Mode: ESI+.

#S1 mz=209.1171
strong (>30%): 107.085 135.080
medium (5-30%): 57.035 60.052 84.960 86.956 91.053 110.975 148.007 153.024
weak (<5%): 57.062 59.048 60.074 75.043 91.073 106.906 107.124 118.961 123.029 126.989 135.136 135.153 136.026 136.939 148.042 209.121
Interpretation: Ion C12H17O3+, likely [M+H]+ of C12H16O3; structure open. RT = 1.8 min.
Peak formulas, by exact mass: 135.080 C9H11O+ (C3H6O2 lost) | 107.085 C8H11+ | 91.053 C7H7+ | 75.043 C3H7O2+

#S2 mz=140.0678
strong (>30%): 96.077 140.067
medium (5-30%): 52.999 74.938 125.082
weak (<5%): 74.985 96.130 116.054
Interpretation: Ion formula probably C5H11NNaO2+. RT = 4.4 min.
Candidates for C5H11NO2 [M+Na]+, with the chance of each: VALINE, CC(C)C(N)C(=O)O, p=15% | none of these, p=85%
Peak formulas, by exact mass: 140.067 precursor | 96.077 C4H11NNa+ (CO2 lost) | 52.999 CH2NaO+ (C4H9NO lost)

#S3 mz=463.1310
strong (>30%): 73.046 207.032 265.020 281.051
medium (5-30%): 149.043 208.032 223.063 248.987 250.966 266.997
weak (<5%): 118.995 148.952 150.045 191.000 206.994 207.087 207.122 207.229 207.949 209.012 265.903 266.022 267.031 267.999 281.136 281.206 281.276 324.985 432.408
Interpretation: Likely siloxane background ion. RT = 4.5 min

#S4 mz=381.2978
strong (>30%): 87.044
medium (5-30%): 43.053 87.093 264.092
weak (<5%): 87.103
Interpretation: Likely the lipid MG 18:0 (C21H42O4, [M+Na]+). Another ion of the same compound would help confirm this. RT = 5.2 min.
Peak formulas, by exact mass: 87.044 C4H7O2+ | 43.053 C3H7+

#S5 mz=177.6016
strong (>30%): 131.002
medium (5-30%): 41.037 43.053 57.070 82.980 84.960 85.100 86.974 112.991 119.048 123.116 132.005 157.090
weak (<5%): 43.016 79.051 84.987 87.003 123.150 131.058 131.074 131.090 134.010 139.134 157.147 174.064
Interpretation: Unknown. RT = 2.7 min

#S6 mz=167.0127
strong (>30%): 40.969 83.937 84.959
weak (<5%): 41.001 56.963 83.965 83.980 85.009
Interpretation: Likely inorganic or metal-containing ion. RT = 4.0 min

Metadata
Run type: blank
Project: Thapsia Chemical Defense
